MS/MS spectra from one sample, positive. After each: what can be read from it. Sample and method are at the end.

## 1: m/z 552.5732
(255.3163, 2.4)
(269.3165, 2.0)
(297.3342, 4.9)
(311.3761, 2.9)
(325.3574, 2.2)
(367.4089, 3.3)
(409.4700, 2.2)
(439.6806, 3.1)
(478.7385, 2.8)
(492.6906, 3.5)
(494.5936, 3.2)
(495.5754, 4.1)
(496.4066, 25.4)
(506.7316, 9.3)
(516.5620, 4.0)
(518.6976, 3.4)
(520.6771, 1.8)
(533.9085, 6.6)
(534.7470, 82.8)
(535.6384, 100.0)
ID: Ion formula probably C36H74NO2+. This scan alone may not settle the call. RT 62.3 min.

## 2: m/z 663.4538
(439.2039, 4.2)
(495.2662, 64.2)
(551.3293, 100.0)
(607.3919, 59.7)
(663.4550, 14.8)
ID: Likely Tris(2,4-di-tert-butylphenyl)phosphate, CC(C)(C)c1ccc(OP(=O)(Oc2ccc(C(C)(C)C)cc2C(C)(C)C)Oc2ccc(C(C)(C)C)cc2C(C)(C)C)c(C(C)(C)C)c1 or a close isomer (C42H63O4P, [M+H]+). Likely class: Organic phosphoric acids and derivatives. Estimated probability 0.75. RT 62.4 min.
Assigned peaks: 439.2039: C26H32O4P+ | 495.2662: C30H40O4P+ | 551.3293: C34H48O4P+ | 607.3919: C38H56O4P+ (C4H8 lost) | 663.4550: C42H64O4P+ (precursor)
Candidates for C42H63O4P [M+H]+, with the chance of each: 40% Tris(2,4-di-tert-butylphenyl)phosphate, CC(C)(C)c1ccc(OP(=O)(Oc2ccc(C(C)(C)C)cc2C(C)(C)C)Oc2ccc(C(C)(C)C)cc2C(C)(C)C)c(C(C)(C)C)c1 | 4% tris(3,5-ditert-butylphenyl) phosphate, CC(C)(C)c1cc(OP(=O)(Oc2cc(C(C)(C)C)cc(C(C)(C)C)c2)Oc2cc(C(C)(C)C)cc(C(C)(C)C)c2)cc(C(C)(C)C)c1 | 56% none of these

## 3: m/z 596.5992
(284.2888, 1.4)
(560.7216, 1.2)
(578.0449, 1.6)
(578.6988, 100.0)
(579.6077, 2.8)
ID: Ion formula probably C38H78NO3+. Much of the strong signal is not assigned to this ion. RT 62.4 min.

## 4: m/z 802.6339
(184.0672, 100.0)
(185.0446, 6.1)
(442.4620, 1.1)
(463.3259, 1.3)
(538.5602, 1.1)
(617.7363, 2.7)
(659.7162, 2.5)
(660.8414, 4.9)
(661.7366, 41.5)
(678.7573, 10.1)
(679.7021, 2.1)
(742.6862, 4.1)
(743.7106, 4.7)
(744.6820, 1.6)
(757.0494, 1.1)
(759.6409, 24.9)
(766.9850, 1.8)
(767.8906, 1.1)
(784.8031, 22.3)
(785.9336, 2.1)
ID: Ion formula probably C45H89NO8P+. Much of the strong signal is not assigned to this ion. RT 62.0 min.

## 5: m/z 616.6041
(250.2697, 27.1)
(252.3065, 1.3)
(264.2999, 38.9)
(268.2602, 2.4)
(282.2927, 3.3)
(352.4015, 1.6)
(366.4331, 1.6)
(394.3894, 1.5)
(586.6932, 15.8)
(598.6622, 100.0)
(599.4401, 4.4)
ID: Ion formula C41H78NO2+; adduct and structure open. This scan alone may not settle the call. Much of the strong signal is not assigned to this ion. RT 62.6 min.

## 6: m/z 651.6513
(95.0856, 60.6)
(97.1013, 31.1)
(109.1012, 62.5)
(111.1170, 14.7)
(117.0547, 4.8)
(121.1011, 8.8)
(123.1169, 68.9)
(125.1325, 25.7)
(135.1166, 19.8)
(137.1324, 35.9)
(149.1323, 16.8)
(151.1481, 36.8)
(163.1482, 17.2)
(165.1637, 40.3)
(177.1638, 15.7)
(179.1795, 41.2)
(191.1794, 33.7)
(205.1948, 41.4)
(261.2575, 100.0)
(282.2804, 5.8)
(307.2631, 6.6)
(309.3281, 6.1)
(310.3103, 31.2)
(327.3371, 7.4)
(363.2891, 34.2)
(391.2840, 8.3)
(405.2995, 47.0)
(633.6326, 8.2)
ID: Likely inorganic or metal-containing ion. This scan alone may not settle the call. Estimated probability 0.51. RT 62.6 min.

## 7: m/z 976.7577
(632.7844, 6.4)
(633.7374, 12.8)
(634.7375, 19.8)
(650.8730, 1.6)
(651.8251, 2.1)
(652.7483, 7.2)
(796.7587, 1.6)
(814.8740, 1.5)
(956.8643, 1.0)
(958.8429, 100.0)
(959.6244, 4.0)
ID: Ion formula probably C54H104NO13+. The selected precursor is its M+2 isotope peak. RT 62.2 min.

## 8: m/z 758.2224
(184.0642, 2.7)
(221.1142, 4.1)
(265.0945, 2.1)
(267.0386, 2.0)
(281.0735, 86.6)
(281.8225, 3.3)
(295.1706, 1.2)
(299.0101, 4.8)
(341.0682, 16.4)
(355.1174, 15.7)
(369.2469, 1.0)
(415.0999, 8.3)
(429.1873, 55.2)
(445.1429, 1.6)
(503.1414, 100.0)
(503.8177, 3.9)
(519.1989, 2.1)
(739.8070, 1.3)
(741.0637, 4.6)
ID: Likely siloxane background ion. This scan alone may not settle the call. Estimated probability 0.93. RT 62.8 min.

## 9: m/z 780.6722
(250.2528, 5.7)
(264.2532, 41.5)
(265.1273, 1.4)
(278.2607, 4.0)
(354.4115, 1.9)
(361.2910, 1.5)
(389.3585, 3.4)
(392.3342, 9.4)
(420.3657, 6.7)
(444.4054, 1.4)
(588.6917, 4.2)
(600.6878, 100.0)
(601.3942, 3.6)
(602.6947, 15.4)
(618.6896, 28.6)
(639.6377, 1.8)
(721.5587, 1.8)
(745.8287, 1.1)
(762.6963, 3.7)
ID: Ion formula probably C47H90NO7+. Much of the strong signal is not assigned to this ion. RT 62.3 min.

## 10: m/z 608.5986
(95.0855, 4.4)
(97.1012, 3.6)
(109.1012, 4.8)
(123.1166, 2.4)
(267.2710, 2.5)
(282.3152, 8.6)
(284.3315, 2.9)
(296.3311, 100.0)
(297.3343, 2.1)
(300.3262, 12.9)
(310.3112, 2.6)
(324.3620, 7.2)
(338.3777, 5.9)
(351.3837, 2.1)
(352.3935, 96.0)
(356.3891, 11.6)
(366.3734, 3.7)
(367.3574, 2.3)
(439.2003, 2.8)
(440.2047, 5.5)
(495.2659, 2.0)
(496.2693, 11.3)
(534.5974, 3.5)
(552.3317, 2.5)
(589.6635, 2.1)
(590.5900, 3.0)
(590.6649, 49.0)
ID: Likely formula C39H77NO3 ([M+H]+, ion C39H78NO3+). Estimated probability 0.71. RT 62.7 min.
Assigned peaks: 95.0855: C7H11+ | 109.1012: C8H13+ | 282.3152: C19H40N+ | 296.3311: C20H42N+ | 300.3262: C19H42NO+ | 324.3620: C22H46N+ | 338.3777: C23H48N+ | 352.3935: C24H50N+ | 356.3891: C23H50NO+

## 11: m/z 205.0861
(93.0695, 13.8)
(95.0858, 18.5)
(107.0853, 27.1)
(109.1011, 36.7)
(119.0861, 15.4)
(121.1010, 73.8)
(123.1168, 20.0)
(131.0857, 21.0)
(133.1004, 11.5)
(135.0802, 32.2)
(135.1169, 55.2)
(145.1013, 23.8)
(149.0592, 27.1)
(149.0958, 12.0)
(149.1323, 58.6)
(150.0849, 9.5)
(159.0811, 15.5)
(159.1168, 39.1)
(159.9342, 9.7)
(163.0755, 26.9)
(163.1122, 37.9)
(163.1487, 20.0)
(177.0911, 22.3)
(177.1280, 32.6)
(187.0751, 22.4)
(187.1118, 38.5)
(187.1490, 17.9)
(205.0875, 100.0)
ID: Ion formula probably C12H13O3+. This spectrum alone may not be enough to confirm it. RT 62.0 min.

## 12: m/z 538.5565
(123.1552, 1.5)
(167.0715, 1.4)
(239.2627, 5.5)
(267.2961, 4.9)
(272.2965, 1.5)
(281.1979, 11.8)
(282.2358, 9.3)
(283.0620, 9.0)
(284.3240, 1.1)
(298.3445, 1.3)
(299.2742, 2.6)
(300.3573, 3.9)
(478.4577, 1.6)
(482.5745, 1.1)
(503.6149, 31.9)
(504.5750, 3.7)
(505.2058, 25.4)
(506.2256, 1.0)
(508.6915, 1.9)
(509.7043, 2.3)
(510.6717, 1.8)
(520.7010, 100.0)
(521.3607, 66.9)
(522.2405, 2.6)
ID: Ion formula probably C35H72NO2+. This scan alone may not settle the call. Much of the strong signal is not assigned to this ion. RT 61.9 min.

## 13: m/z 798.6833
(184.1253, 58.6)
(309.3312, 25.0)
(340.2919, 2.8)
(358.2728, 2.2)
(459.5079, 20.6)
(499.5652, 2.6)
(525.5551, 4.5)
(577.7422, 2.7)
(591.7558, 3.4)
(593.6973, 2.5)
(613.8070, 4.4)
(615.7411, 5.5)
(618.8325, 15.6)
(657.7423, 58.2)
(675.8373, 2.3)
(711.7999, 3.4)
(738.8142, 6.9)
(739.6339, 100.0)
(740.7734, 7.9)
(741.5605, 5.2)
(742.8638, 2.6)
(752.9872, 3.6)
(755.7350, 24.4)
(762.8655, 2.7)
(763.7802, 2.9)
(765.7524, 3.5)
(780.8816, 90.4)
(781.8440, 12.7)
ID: Ion formula probably C47H92NO8+. This scan alone may not settle the call. RT 62.3 min.

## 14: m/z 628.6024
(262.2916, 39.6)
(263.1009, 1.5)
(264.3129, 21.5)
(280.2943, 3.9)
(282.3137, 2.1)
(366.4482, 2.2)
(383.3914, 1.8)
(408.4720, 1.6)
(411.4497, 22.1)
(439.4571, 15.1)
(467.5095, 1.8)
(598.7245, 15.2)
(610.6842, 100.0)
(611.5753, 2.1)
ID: Ion formula C42H78NO2+; adduct and structure open. This scan alone may not settle the call. Much of the strong signal is not assigned to this ion. RT 61.9 min.

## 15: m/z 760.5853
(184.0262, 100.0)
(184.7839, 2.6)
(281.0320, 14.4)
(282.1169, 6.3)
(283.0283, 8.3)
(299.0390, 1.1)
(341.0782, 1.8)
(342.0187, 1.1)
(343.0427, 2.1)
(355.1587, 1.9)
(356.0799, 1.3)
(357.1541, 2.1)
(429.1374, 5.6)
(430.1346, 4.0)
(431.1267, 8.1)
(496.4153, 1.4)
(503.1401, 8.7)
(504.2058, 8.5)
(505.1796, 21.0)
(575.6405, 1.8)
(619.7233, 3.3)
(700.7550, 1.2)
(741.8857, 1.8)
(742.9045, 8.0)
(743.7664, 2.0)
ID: Ion formula probably C42H83NO8P+. Much of the strong signal is not assigned to this ion. RT 62.7 min.

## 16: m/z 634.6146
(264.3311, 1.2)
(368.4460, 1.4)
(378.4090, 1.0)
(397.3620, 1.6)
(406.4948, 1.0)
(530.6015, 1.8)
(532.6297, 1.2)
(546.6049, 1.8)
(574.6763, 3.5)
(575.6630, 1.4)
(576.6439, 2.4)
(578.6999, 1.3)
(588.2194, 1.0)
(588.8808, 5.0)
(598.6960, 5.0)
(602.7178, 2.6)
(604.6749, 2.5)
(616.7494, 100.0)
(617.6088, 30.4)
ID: Ion formula C41H80NO3+; adduct and structure open. This scan alone may not settle the call. RT 62.6 min.

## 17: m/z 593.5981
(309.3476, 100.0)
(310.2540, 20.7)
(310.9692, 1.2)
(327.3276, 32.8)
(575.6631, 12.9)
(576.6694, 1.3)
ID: Ion formula C38H77N2O2+; adduct and structure open. This scan alone may not settle the call. Much of the strong signal is not assigned to this ion. RT 62.4 min.

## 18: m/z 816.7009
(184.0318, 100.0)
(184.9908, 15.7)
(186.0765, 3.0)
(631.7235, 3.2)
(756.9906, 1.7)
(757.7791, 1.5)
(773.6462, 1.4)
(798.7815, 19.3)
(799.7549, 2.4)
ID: Tentatively the lipid SM 41:2;O2 (C46H91N2O6P, [M+NH4]+). This scan alone may not settle the call. Estimated probability 0.67. RT 62.1 min.

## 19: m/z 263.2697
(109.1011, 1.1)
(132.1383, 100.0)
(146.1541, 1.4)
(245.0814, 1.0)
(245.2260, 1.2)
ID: Ion formula probably C14H35N2O2+. Estimated probability 0.74. RT 62.1 min.
Assigned peaks: 132.1383: C7H18NO+

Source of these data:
Organism or sample type: Homo sapiens
MS platform: LTQ Orbitrap Velos
Preparation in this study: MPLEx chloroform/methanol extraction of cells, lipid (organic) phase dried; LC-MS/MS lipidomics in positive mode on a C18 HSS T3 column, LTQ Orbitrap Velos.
Material: primary lung fibroblasts
Time: 0 h
Treatment: mock infection (control)
Method: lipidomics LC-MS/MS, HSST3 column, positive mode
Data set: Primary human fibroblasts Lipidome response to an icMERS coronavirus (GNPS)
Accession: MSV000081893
